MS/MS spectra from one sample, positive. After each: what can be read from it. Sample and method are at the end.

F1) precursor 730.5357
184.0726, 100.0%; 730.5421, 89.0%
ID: Likely formula C40H76NO8P ([M+H]+, ion C40H77NO8P+). Estimated probability 0.88. tR 146 s.
Peaks:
  184.0726 C5H15NO4P+
  730.5421 precursor

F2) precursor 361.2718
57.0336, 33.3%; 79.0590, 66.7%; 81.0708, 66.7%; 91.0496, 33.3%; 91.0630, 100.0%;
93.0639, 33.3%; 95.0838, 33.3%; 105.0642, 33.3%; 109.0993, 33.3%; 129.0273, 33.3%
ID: Best ion formula, uncertain: C23H37O3+. A better scan would help confirm this. Much of the strong signal is not assigned to this ion. tR 143 s.

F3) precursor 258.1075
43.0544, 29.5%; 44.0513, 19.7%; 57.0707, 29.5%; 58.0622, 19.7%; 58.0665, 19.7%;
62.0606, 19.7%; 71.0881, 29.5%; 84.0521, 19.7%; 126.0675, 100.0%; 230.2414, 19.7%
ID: Tentatively 5-Methylcytidine, Cc1cn(C2OC(CO)C(O)C2O)c(=O)nc1N or a related isomer (C10H15N3O5, [M+H]+). Estimated probability 0.57. The spectrum may be mixed. tR 140 s.
Peaks:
  43.0544 C3H7+
  57.0707 C4H9+
  62.0606 C2H8NO+
Ranked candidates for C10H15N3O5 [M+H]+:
  0.33 5-Methylcytidine, Cc1cn(C2OC(CO)C(O)C2O)c(=O)nc1N
  0.67 other

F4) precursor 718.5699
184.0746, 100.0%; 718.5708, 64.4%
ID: Probably PC O-32:1, C40H80NO7P, as [M+H]+. A better scan would help confirm this. Estimated probability 0.81. tR 145 s.

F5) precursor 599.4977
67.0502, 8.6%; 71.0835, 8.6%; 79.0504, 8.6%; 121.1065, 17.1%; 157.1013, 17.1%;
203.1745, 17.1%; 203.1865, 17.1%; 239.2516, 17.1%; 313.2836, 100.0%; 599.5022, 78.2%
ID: Best ion formula, uncertain: C37H68NaO4+. This ion alone may not settle the call. Estimated probability 0.63. tR 147 s.
Peaks:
  157.1013 C12H13+
  599.5022 precursor

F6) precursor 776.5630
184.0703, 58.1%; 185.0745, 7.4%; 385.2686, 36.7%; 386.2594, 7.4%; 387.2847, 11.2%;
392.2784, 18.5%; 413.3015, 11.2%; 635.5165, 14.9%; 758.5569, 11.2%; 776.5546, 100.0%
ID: Best ion formula, uncertain: C45H79NO7P+. A better scan would help confirm this. Estimated probability 0.86. tR 138 s.
Peaks:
  385.2686 C18H42O6P+
  392.2784 C23H38NO4+
  635.5165 C39H72O4P+
  776.5546 precursor

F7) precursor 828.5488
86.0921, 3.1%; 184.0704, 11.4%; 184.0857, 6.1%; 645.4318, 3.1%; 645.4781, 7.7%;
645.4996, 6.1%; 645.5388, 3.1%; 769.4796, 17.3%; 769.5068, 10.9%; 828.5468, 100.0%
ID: Probably PC 38:6, C46H80NO8P, as [M+Na]+. This ion alone may not settle the call. Estimated probability 0.84. tR 141 s.
Peaks:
  769.4796 C43H71NaO8P+ loss of C3H9N
  769.5068 C44H75NaO7P+ loss of C2H5NO
  828.5468 precursor

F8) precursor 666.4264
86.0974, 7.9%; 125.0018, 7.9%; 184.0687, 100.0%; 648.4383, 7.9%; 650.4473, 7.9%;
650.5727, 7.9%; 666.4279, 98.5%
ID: Best ion formula, uncertain: C33H65NO10P+. A better scan would help confirm this. tR 144 s.

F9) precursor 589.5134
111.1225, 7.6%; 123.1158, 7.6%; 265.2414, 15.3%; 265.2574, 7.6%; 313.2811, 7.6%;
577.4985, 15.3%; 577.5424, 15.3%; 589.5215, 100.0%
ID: Best ion formula, uncertain: C38H69O4+. A better scan would help confirm this. tR 148 s.

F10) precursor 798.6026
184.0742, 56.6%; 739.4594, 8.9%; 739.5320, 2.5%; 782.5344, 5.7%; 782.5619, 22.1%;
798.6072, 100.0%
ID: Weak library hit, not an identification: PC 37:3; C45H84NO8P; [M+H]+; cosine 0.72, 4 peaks. tR 141 s.

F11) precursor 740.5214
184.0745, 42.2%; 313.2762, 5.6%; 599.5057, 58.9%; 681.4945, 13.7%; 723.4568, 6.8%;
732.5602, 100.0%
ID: The ion is C41H75NO8P+. tR 147 s.

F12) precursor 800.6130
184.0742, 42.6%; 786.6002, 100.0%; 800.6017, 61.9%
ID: Best ion formula, uncertain: C45H87NO8P+. tR 143 s.
Peaks:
  786.6002 C44H85NO8P+ loss of CH2

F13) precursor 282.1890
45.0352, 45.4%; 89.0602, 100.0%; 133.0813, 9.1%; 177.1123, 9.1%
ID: Likely formula C12H24O6 ([M+NH4]+, ion C12H28NO6+). Estimated probability 0.75. tR 145 s.
Peaks:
  89.0602 C4H9O2+
  177.1123 C8H17O4+
Ranked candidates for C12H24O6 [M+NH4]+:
  0.47 18-Crown-6, C1COCCOCCOCCOCCOCCO1
  0.53 other

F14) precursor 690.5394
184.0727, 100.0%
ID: Probably PC O-30:1, C38H76NO7P, as [M+H]+. Estimated probability 0.87. tR 145 s.
Peaks:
  184.0727 C5H15NO4P+

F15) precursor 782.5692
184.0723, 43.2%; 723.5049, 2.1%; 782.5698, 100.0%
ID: Best ion formula, uncertain: C44H81NO8P+. Class: Glycerophospholipids. Estimated probability 0.55. tR 141 s.
Peaks:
  184.0723 C5H15NO4P+
  782.5698 precursor

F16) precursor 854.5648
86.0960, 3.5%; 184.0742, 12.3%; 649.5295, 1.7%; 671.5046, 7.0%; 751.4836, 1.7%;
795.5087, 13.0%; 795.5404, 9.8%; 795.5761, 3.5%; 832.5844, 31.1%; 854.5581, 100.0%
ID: The ion is C48H82NNaO8P+. This ion alone may not settle the call. tR 140 s.

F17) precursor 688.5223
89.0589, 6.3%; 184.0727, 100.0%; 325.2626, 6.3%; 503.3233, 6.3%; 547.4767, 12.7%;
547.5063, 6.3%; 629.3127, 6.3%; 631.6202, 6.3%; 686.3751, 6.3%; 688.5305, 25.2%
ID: Best ion formula, uncertain: C38H75NO7P+. A better scan would help confirm this. Estimated probability 0.83. tR 145 s.
Peaks:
  184.0727 C5H15NO4P+
  547.5063 C36H67O3+
  688.5305 precursor

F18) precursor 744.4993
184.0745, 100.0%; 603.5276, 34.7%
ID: Best ion formula, uncertain: C41H72NNaO7P+. This ion alone may not settle the call. Estimated probability 0.55. tR 147 s.

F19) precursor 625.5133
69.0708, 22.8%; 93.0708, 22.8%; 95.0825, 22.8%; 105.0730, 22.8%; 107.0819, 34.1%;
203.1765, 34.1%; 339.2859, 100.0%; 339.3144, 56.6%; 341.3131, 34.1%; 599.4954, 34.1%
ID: Best ion formula, uncertain: C39H70NaO4+. This ion alone may not settle the call. tR 147 s.

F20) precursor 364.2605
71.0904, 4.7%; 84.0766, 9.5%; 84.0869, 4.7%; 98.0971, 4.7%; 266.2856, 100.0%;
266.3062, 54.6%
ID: Probably SPBP 18:0;O2, C18H40NO5P, as [M+H-H2O]+. Estimated probability 0.74. tR 142 s.
Peaks:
  98.0971 C6H12N+
  266.2856 C18H36N+ loss of H3PO4

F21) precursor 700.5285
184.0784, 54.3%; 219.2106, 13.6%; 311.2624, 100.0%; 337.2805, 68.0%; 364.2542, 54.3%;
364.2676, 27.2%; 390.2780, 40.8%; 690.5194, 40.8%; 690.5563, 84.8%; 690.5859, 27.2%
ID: Best ion formula, uncertain: C37H76NNaO7P+. This ion alone may not settle the call. tR 145 s.

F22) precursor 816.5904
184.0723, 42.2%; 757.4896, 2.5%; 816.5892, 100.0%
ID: Best ion formula, uncertain: C46H84NNaO7P+. Estimated probability 0.57. tR 137 s.

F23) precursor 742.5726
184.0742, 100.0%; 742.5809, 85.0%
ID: Likely formula C42H80NO7P ([M+H]+, ion C42H81NO7P+). Estimated probability 0.72. tR 141 s.

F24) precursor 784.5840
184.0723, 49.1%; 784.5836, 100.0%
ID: Probably PC 36:3, C44H82NO8P, as [M+H]+. Estimated probability 0.79. tR 142 s.
Peaks:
  184.0723 C5H15NO4P+
  784.5836 precursor

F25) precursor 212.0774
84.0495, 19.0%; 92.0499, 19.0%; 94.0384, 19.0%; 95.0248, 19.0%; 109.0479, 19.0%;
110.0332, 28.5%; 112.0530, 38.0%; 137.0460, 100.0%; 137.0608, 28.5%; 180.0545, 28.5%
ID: Best ion formula, uncertain: C7H10N5O3+. This spectrum alone may not be enough to confirm it. Estimated probability 0.83. tR 138 s.
Peaks:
  95.0248 C4H3N2O+
  137.0460 C5H5N4O+ loss of C2H5NO2

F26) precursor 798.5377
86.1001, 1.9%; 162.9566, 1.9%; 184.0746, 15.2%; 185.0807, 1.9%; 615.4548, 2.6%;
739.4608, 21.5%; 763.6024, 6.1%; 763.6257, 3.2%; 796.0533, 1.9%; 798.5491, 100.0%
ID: Best ion formula, uncertain: C42H82KNO8P+. Estimated probability 0.55. tR 145 s.
Peaks:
  162.9566 C2H5KO4P+
  739.4608 C39H73KO8P+ loss of C3H9N
  798.5491 precursor

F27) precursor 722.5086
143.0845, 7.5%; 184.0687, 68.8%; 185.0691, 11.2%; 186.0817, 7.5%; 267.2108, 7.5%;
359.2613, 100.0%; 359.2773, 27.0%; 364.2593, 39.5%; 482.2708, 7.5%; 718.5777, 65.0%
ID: The ion is C41H73NO7P+. tR 143 s.

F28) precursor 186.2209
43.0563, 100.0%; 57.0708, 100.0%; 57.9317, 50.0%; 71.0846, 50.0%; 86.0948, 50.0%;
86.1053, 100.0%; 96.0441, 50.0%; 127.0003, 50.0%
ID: The ion is C12H28N+. Much of the strong signal is not assigned to this ion. tR 143 s.

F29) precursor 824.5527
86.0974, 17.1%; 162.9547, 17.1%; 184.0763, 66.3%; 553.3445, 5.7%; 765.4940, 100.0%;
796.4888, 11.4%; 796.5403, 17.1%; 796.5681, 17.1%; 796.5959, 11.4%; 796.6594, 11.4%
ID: Best ion formula, uncertain: C44H84KNO8P+. This ion alone may not settle the call. tR 144 s.

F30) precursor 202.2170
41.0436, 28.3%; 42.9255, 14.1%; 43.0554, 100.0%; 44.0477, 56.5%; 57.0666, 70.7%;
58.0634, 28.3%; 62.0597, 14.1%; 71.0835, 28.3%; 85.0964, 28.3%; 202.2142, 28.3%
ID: The ion is C12H28NO+. A better scan would help confirm this. Much of the strong signal is not assigned to this ion. tR 145 s.

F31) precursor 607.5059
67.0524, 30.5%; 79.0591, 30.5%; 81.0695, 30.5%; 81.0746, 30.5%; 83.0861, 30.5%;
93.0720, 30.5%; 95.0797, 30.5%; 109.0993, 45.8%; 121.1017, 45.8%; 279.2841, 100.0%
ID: Low-mass fragments fit 121.1017 C9H13+, 83.0861 C6H11+, 81.0695 C6H9+. tR 141 s.

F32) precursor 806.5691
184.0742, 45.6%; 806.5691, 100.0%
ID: Best ion formula, uncertain: C44H82NNaO8P+. This ion alone may not settle the call. Estimated probability 0.77. tR 141 s.

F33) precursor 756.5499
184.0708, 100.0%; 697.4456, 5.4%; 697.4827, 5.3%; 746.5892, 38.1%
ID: Best ion formula, uncertain: C42H79NO8P+. A better scan would help confirm this. tR 145 s.

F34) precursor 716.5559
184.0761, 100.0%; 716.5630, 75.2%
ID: Likely formula C40H78NO7P ([M+H]+, ion C40H79NO7P+). A better scan would help confirm this. Estimated probability 0.88. tR 143 s.
Peaks:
  184.0761 C12H10NO+
  716.5630 precursor

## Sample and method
Organism: Homo sapiens
MS platform: ABI Sciex 6600 TripleTOF
Genotype: wild type
Strain: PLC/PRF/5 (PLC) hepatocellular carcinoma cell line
Material: Cultured cells
Sample: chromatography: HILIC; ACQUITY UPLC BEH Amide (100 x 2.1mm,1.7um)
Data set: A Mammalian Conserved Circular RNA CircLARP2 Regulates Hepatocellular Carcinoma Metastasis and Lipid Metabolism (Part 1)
